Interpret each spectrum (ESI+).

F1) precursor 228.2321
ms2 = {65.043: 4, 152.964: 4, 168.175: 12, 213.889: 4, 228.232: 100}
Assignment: Ion formula probably C14H30NO+. Elutes at 1335 s. Energy setting: 21.

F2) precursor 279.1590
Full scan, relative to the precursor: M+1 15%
ms2 = {57.070: (5, "C4H9+"), 71.086: (9, "C5H11+"), 149.023: (100, "C8H5O3+"), 167.034: (36, "C8H7O4+"), 190.053: 3, 193.937: 3, 251.070: 3, 279.158: (5, "precursor")}
Assignment: [M+H]+ of C16H22O4; best candidate, uncertain: MEHP, CCCCC(CC)COC(=O)c1ccccc1C(=O)O. Elutes at 1336 s. Energy setting: 21.
Chance of each structure for C16H22O4 [M+H]+: MEHP, CCCCC(CC)COC(=O)c1ccccc1C(=O)O 0.67 | Octyl hydrogen phthalate, CCCCCCCCOC(=O)c1ccccc1C(=O)O 0.04 | not listed 0.29

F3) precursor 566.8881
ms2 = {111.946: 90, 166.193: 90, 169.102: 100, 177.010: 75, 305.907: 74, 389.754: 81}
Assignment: Reads as inorganic or metal-containing ion. This scan alone may not settle the call. Elutes at 1336 s. Energy setting: 21.

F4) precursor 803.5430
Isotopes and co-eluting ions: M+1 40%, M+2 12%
ms2 = {146.192: 8, 161.171: 6, 203.086: (8, "C16H11+"), 409.352: 7, 413.266: (100, "C24H38NaO4+")}
Assignment: Ion formula probably C48H76NaO8+. Elutes at 1334 s. Energy setting: 21.

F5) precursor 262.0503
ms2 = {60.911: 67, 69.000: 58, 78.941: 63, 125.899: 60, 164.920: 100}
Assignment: Reads as inorganic or metal-containing ion. Elutes at 1335 s. Energy setting: 21.

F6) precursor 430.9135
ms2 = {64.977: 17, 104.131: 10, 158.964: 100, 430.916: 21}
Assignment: Reads as inorganic or metal-containing ion. This scan alone may not settle the call. The spectrum may be mixed. Elutes at 1334 s. Energy setting: 21.

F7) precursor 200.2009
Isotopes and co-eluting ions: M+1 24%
ms2 = {140.143: (33, "C9H18N+ loss of C3H8O"), 168.175: 1, 200.201: (100, "precursor")}
Assignment: Ion C12H26NO+, likely [M+H]+ of C12H25NO; structure open. Elutes at 1335 s. Energy setting: 21.

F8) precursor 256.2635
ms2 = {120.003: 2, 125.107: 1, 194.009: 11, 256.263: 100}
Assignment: Composition C16H34NO+; not identified further. May be an in-source fragment. The spectrum may be mixed. Elutes at 1336 s. Energy setting: 21.

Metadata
Organism: Homo sapiens; human cytomegalovirus
MS platform: Thermo Orbitrap Exploris 240
Sample metadata: strain: primary human foreskin fibroblasts (HFF); treatment: HCMV infection with phosphonoacetic acid; material: cultured primary fibroblast cells; dose: 100 ug/mL; time: 72 hours post infection; method: positive mode, reversed phase C18
Dataset: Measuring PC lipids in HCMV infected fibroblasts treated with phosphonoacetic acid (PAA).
